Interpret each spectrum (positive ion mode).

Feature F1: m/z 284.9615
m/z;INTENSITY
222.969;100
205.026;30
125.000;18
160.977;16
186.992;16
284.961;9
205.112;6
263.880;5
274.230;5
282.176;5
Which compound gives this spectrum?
Composition C6H13Cl3O4P+; not identified further. This scan alone may not settle the call. RT 39.8 min.

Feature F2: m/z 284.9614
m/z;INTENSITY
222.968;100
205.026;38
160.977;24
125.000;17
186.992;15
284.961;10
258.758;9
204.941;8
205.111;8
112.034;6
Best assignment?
Likely Tris(2-chloroethyl) phosphate, O=P(OCCCl)(OCCCl)OCCCl (C6H12Cl3O4P, [M+H]+). Class: Organic phosphoric acids and derivatives. Estimated probability 0.70. RT 16.2 min.
Chance of each structure for C6H12Cl3O4P [M+H]+: Tris(2-chloroethyl) phosphate, O=P(OCCCl)(OCCCl)OCCCl (70%); not listed (30%)

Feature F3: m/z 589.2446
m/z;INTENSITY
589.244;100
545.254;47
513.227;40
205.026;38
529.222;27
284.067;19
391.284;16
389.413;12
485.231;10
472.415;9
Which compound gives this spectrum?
Precursor loses CO2 to 545.254, C2H4O2 to 529.222. RT 25.9 min.

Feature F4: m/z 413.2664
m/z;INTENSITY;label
301.141;100;C16H22NaO4+ (C8H16 lost)
205.028;27;
413.265;27;C24H38NaO4+ precursor
284.067;13;
389.412;8;
189.016;7;C8H6NaO4+
204.943;5;
302.342;5;
274.233;5;
193.185;4;
Best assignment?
Tentatively Diisooctyl phthalate, CC(C)CCCCCOC(=O)c1ccccc1C(=O)OCCCCCC(C)C or a related isomer (C24H38O4, [M+Na]+). Class: Benzene and substituted derivatives. Estimated probability 0.56. RT 30.3 min.
Chance of each structure for C24H38O4 [M+Na]+: Dioctyl Phthalate, CCCCCCCCOC(=O)c1ccccc1C(=O)OCCCCCCCC (30%); Diisooctyl phthalate, CC(C)CCCCCOC(=O)c1ccccc1C(=O)OCCCCCC(C)C (9%); not listed (61%)

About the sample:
Sample origin: Chrysotila carterae
Mass spectrometer: LTQ Orbitrap
Preparation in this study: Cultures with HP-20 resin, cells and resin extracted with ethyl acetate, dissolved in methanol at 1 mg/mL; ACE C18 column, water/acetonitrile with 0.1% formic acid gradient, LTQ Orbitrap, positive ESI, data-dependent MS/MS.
Sample metadata: material: microalgal culture extract; extract: ethyl acetate; strain: CCAP 961-8
Data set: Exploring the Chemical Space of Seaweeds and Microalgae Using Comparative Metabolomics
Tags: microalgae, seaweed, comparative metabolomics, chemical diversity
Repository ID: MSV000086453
